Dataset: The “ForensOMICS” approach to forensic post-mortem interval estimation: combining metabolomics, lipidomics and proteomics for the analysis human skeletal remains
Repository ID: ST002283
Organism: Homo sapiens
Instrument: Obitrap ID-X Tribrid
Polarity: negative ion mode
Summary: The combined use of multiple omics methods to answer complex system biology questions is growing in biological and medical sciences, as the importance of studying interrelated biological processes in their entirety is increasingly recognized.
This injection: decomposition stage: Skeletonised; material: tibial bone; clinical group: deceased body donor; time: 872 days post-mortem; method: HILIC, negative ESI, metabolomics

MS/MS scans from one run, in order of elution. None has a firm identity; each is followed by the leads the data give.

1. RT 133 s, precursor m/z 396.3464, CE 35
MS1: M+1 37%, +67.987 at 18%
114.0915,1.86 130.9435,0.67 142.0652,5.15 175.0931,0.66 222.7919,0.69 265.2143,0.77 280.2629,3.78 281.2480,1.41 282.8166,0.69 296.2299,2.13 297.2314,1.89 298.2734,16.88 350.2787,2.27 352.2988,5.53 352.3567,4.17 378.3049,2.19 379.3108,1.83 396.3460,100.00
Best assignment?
Likely formula C24H47NO3 ([M-H]-, ion C24H46NO3-). Likely class: Fatty Acyls. (p = 0.95).
Peaks: 114.0915 C6H12NO-; 265.2143 C17H29O2-; 280.2629 C18H34NO-; 281.2480 C18H33O2-; 298.2734 C18H36NO2-; 352.3567 C23H46NO-; 396.3460 C24H46NO3- (precursor)
Ranked candidates for C24H47NO3 [M-H]-: CCCCCC(=O)NCCCCCCCCCCCCCCCCCC(=O)O (in silico): 10%; none of these: 90%

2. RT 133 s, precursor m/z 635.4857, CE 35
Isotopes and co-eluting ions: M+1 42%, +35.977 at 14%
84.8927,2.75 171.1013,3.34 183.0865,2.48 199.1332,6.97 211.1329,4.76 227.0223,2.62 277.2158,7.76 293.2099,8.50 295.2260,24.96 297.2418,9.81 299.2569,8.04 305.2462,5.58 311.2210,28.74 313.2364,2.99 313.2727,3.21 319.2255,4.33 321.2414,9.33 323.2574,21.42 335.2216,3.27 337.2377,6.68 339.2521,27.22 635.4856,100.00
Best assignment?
Formula candidates: C38H67O7-, score 0.69; C33H67N2O9-, score 0.19. Top candidate: [M-H]- of C38H68O7. Under C38H67O7-: fragment formulas: 339.2521 C20H35O4-, 337.2377 C20H33O4-, 335.2216 C20H31O4-, 323.2574 C20H35O3-, 321.2414 C20H33O3-, 319.2255 C20H31O3-, 313.2727 C19H37O3-, 313.2364 C18H33O4-, 311.2210 C18H31O4-, 305.2462 C20H33O2-, 299.2569 C18H35O3-, 297.2418 C18H33O3-, 295.2260 C18H31O3-, 293.2099 C18H29O3-, 277.2158 C18H29O2-, 211.1329 C12H19O3-, 199.1332 C11H19O3-, 183.0865 C6H15O6-, 171.1013 C9H15O3-.

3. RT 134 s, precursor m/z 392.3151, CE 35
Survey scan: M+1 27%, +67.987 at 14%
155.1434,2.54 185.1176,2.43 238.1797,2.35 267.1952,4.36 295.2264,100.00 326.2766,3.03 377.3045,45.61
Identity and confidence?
Probably FA 18:2 amide of leucine, C24H43NO3, as [M-H]-. A better scan would help confirm this. (p = 0.73).
Peaks: 267.1952 C16H27O3-; 295.2264 C18H31O3-
